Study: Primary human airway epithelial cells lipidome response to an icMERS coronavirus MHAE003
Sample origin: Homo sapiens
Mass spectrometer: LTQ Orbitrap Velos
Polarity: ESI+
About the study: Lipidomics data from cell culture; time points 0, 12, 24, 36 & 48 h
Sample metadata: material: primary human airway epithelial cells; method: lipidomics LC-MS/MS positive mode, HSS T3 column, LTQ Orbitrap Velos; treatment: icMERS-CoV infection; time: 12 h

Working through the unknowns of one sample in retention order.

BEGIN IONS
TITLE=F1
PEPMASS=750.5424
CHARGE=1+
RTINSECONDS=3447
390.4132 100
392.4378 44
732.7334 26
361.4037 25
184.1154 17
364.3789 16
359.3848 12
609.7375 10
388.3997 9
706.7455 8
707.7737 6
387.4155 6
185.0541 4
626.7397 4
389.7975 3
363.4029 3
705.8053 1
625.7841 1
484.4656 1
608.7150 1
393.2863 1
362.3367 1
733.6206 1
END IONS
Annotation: Best ion formula, uncertain: C43H77NO7P+. This scan alone may not settle the call.

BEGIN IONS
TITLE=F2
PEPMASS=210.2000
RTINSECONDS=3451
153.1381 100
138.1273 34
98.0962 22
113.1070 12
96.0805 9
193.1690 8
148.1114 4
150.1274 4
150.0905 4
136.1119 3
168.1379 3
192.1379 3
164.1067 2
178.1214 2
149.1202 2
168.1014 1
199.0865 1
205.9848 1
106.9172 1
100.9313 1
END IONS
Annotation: No annotation.

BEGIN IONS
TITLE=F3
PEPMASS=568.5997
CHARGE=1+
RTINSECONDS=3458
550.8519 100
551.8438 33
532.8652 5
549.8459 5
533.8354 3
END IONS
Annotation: The ion is C37H78NO2+. This scan alone may not settle the call.

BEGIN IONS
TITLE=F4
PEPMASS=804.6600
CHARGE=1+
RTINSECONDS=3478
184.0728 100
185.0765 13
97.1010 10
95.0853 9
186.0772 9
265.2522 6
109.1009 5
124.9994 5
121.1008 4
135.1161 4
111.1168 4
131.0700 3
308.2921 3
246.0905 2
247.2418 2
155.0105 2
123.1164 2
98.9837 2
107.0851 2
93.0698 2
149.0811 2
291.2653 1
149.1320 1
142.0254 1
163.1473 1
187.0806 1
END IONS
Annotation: Fragments with one fitting formula: 97.1010 C7H13+, 95.0853 C7H11+.

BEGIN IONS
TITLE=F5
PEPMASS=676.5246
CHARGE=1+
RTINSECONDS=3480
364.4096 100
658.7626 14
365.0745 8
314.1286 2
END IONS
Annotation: Best ion formula, uncertain: C37H75NO7P+. This scan alone may not settle the call.

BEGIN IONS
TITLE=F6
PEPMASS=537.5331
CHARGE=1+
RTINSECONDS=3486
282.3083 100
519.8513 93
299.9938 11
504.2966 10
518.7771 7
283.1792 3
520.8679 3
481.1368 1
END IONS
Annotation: The ion is C34H69N2O2+. This scan alone may not settle the call. Some main peaks are unassigned, so the spectrum may be mixed.

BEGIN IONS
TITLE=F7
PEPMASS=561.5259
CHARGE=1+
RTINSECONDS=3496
279.2674 100 C19H35O+
95.0854 77 C7H11+
109.1010 51 C8H13+
121.1009 45 C9H13+
135.1165 36 C10H15+
97.1010 31 C7H13+
97.0647 30 C6H9O+
93.0698 30 C7H9+
107.0853 28 C8H11+
123.1166 22 C9H15+
149.1321 15 C11H17+
111.1167 14 C8H15+
561.5255 13 precursor
137.1322 8 C10H17+
543.5114 8 C37H67O2+ loss of H2O
91.0541 7 C7H7+
111.0802 6 C7H11O+
119.0852 6 C9H11+
133.1010 6 C10H13+
163.1476 6 C12H19+
265.2514 5 C18H33O+
105.0696 5 C8H9+
151.1476 5 C11H19+
305.2827 5 C21H37O+
147.1161 4
165.1632 4
125.0956 3
161.1320 3
END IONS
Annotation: C37H69O3+; most likely C37H68O3 as [M+H]+. No structure assigned.

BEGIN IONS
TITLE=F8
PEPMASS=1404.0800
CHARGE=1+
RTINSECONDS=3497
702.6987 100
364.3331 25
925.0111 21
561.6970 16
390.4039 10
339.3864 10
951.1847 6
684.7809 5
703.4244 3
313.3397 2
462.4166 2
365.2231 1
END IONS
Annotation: Best ion formula, uncertain: C78H153N2O14P2+. This ion alone may not settle the call. Some main peaks are unassigned, so the spectrum may be mixed.

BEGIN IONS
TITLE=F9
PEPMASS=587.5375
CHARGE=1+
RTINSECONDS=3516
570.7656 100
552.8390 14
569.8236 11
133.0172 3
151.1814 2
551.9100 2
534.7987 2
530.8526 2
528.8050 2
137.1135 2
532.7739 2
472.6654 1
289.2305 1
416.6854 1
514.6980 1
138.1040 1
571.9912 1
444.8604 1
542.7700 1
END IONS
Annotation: Best ion formula, uncertain: C39H71O3+. This scan alone may not settle the call. Some main peaks are unassigned, so the spectrum may be mixed.

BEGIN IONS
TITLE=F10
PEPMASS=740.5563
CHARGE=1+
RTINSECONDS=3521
364.3940 100 C25H50N+
377.4460 42
722.7900 21
378.3914 9
350.3575 7
365.1166 7
391.4703 3
363.4479 3
599.6924 2
390.4469 1
END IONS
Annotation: A weak lead: PC 34:2, C42H80NO8P, [M+H-H2O]+.

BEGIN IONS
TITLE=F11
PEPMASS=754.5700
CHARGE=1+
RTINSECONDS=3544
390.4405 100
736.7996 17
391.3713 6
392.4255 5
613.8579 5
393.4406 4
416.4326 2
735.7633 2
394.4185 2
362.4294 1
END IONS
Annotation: The ion is C43H81NO7P+. This scan alone may not settle the call. Some main peaks are unassigned, so the spectrum may be mixed.

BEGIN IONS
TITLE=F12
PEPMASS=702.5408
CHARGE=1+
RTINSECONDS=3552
364.3587 100 C24H46NO+
339.3937 27
392.4236 21 C27H54N+
684.7888 18
390.4153 6
311.3712 4
365.2277 3
561.7153 1
340.0561 1
313.2998 1
END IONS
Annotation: A weak lead: PE 34:0, C39H78NO8P, [M+H-H2O]+. This scan alone may not settle the call.

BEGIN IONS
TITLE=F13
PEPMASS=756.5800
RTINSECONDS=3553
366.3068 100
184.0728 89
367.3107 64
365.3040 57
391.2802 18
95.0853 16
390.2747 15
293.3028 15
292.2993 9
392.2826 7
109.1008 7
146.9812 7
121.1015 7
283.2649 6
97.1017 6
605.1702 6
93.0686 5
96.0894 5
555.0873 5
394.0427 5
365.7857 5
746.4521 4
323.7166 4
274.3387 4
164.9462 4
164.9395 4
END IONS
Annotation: Fragments with one fitting formula: 121.1015 C9H13+, 109.1008 C8H13+, 97.1017 C7H13+, 95.0853 C7H11+.

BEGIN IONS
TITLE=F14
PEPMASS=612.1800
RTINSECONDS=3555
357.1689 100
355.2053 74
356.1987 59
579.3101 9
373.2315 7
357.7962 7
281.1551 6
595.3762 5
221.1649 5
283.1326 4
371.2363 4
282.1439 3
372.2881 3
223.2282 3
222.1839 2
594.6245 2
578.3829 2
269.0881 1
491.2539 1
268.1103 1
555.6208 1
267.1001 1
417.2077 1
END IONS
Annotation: Reads as siloxane background ion. This scan alone may not settle the call.

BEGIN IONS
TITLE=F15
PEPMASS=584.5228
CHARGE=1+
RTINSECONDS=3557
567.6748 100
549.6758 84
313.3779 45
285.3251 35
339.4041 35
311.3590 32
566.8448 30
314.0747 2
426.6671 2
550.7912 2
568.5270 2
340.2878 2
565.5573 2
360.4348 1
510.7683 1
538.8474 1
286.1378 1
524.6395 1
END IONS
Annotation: Best ion formula, uncertain: C35H70NO5+. Some main peaks are unassigned, so the spectrum may be mixed.
